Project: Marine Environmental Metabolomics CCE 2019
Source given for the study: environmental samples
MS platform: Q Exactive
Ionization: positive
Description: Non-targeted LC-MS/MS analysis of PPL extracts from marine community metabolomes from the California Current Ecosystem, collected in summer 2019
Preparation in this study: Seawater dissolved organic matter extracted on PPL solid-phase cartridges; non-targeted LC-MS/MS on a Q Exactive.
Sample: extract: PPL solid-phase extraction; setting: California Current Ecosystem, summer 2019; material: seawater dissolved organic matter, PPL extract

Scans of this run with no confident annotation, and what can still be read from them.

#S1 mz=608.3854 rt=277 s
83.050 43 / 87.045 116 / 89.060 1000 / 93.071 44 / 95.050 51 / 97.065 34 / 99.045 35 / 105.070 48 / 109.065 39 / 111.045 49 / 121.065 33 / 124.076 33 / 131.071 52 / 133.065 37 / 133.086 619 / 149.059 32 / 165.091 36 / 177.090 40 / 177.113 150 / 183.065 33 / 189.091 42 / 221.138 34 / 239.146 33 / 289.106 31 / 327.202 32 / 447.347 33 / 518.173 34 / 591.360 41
Fragments: 177.113 C8H17O4+, 133.086 C6H13O3+, 89.060 C4H9O2+. [M+NH4]+ of C26H54O14, probably HO-PEG13-OH, OCCOCCOCCOCCOCCOCCOCCOCCOCCOCCOCCOCCOCCO. Class: Organooxygen compounds.
Ranked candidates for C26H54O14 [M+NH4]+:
80% HO-PEG13-OH, OCCOCCOCCOCCOCCOCCOCCOCCOCCOCCOCCOCCOCCO
20% none of these

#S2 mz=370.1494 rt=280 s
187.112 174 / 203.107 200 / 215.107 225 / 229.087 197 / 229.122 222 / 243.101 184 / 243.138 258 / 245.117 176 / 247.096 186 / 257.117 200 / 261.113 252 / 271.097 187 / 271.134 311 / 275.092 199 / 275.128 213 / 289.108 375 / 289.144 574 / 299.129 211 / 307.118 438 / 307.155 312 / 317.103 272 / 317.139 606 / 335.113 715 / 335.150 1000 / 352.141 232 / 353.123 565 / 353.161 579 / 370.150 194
Fragment formulas: 353.123 C17H21O8+, 335.113 C17H19O7+, 307.118 C16H19O6+, 289.108 C16H17O5+. Composition C17H24NO8+; not identified further.

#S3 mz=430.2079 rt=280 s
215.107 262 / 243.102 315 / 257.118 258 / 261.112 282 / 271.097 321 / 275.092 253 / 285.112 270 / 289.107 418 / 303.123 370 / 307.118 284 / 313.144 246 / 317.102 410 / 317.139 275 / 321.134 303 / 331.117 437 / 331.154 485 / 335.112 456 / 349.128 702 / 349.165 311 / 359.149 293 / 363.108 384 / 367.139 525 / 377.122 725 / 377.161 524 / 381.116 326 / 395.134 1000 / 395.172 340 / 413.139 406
C20H32NO9+; most likely C20H28O9 as [M+NH4]+. No structure assigned.

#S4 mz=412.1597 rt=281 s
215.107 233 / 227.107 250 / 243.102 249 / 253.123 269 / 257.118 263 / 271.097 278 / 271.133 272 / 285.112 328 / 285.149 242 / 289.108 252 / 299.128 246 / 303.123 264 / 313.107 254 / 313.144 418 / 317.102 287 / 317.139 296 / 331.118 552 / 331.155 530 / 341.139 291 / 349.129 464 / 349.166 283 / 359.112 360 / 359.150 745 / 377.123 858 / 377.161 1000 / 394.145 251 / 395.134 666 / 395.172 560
Fragment formulas: 395.134 C19H23O9+, 349.129 C18H21O7+, 331.118 C18H19O6+, 285.112 C17H17O4+. C19H26NO9+; most likely C19H22O9 as [M+NH4]+. No structure assigned.

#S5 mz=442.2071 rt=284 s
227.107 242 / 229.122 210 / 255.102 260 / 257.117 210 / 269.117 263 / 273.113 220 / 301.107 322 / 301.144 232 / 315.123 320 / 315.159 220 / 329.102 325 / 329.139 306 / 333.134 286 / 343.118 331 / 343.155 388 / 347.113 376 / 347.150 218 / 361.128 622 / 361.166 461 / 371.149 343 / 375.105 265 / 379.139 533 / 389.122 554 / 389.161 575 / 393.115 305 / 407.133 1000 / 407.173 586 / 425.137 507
C21H32NO9+; most likely C21H28O9 as [M+NH4]+. No structure assigned.

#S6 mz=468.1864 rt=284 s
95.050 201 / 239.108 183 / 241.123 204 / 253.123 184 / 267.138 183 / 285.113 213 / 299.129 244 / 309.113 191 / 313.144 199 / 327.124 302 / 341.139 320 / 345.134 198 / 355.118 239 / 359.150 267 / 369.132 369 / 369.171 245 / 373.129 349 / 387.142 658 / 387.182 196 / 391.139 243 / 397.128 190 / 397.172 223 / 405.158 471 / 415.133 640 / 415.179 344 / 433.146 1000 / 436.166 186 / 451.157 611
Ion formula probably C22H30NO10+.

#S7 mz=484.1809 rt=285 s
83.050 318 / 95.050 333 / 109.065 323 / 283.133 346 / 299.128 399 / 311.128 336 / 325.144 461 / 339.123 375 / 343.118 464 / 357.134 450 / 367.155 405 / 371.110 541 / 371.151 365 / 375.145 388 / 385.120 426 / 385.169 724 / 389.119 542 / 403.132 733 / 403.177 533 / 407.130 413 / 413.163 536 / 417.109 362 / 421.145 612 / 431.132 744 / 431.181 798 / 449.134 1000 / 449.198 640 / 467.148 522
Ion formula probably C22H30NO11+. This scan alone may not settle the call.

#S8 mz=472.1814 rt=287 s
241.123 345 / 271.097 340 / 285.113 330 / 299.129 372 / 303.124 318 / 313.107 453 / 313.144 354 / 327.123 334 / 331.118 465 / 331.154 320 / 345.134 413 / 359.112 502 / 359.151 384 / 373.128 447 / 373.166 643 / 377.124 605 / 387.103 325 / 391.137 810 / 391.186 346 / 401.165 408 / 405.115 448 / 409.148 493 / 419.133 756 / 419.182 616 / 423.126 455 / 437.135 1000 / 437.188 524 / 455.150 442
C21H30NO11+; most likely C21H26O11 as [M+NH4]+. No structure assigned.

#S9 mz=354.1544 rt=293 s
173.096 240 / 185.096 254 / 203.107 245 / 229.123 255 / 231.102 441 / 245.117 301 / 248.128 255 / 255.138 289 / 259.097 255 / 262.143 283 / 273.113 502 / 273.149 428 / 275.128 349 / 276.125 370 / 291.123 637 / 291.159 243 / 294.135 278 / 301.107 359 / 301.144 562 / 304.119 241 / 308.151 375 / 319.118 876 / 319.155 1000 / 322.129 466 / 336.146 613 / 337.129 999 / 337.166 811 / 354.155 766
Composition C17H24NO7+; not identified further.

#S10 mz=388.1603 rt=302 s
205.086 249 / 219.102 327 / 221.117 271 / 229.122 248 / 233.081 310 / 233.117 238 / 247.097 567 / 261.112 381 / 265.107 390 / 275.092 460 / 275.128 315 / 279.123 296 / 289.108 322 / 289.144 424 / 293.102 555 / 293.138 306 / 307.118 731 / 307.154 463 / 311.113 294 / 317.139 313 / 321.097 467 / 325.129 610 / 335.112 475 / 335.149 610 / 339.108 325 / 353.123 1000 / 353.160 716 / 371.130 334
C17H26NO9+; most likely C17H22O9 as [M+NH4]+. No structure assigned. Class: Prenol lipids.

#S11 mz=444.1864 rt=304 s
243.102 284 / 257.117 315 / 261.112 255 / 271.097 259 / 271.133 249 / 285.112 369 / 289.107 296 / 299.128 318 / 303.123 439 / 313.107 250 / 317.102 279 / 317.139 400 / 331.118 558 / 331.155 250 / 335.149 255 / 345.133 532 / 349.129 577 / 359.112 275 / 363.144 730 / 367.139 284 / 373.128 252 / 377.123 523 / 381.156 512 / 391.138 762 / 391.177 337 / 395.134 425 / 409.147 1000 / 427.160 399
C20H30NO10+; most likely C20H26O10 as [M+NH4]+. No structure assigned.

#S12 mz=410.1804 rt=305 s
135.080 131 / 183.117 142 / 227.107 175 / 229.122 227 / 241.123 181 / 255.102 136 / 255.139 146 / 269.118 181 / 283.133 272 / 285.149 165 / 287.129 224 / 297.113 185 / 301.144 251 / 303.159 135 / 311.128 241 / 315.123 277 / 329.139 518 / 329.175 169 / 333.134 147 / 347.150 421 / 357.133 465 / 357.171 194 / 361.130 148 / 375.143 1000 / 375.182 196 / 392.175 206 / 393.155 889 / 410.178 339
C20H28NO8+; most likely C20H24O8 as [M+NH4]+. No structure assigned.

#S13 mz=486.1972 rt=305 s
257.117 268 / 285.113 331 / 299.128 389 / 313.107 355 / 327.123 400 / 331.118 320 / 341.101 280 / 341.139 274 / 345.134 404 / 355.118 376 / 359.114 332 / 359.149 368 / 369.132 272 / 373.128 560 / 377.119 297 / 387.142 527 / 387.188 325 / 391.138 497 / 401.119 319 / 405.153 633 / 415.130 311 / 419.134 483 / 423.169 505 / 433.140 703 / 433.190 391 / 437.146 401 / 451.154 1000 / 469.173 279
Composition C22H32NO11+; not identified further. This scan alone may not settle the call.

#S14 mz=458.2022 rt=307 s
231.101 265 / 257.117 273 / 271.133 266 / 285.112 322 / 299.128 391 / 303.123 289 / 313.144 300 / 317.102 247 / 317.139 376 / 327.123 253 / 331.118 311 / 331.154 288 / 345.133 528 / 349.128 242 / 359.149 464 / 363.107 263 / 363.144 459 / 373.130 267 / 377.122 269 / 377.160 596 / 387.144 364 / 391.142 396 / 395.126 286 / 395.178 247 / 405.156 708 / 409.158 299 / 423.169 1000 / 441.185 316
Assigned ions: 405.156 C21H25O8+, 377.160 C20H25O7+, 359.149 C20H23O6+, 345.133 C19H21O6+. Composition C21H32NO10+; not identified further.

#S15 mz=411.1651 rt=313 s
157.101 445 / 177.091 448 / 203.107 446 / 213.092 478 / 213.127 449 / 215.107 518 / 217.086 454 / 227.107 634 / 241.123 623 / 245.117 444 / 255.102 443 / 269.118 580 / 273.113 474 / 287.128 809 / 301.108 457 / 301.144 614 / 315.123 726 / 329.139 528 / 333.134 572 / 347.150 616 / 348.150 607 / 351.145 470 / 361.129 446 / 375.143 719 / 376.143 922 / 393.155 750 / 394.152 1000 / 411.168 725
Ion formula probably C20H27O9+.
